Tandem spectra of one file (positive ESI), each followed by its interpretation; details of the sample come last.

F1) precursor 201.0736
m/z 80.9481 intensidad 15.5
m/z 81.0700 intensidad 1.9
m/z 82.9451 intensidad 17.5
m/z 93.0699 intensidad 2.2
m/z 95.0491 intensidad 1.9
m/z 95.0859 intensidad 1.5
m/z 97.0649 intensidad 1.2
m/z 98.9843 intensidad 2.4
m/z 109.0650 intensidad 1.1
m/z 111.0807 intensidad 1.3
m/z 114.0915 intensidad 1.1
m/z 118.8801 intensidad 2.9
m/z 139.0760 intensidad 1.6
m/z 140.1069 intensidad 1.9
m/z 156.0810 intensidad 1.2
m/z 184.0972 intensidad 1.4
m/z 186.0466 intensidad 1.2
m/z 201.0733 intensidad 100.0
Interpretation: Ion formula probably C7H14NaO5+. The call may need more than this one scan. RT 39 s.

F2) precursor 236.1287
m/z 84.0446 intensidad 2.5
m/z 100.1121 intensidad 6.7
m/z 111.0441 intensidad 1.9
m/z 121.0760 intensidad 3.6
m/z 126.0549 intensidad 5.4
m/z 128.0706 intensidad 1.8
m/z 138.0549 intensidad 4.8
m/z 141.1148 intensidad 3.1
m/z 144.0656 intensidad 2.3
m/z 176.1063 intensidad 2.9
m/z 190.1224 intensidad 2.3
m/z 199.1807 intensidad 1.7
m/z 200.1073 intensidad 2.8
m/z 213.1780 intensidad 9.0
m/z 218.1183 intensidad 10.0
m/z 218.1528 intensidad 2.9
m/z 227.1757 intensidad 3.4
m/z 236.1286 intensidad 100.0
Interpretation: Ion formula probably C13H18NO3+. RT 40 s.
Peaks: 236.1286 precursor; 218.1183 C13H16NO2+; 200.1073 C13H14NO+; 190.1224 C12H16NO+; 176.1063 C11H14NO+; 144.0656 C6H10NO3+; 138.0549 C7H8NO2+; 128.0706 C6H10NO2+; 126.0549 C6H8NO2+; 111.0441 C6H7O2+; 100.1121 C6H14N+; 84.0446 C4H6NO+

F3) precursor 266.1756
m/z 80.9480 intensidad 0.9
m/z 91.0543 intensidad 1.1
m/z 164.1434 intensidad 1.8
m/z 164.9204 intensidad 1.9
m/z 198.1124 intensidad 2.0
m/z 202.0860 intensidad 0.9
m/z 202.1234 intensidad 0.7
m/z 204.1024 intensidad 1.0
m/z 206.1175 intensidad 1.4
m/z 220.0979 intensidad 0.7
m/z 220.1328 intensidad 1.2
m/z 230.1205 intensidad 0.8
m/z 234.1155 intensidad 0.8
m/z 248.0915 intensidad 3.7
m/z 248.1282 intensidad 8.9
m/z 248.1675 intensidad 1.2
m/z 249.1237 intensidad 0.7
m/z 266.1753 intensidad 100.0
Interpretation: The ion is C15H24NO3+. This scan alone may not settle the call. RT 44 s.

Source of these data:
Source given for the study: environmental samples
Instrument: Q Exactive
Study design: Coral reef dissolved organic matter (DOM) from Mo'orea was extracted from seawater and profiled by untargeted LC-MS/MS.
Material: seawater DOM (PPL extract)
Setting: coral reef, Mo'orea
Method: Q Exactive LC-MS/MS, PPL extract
Title: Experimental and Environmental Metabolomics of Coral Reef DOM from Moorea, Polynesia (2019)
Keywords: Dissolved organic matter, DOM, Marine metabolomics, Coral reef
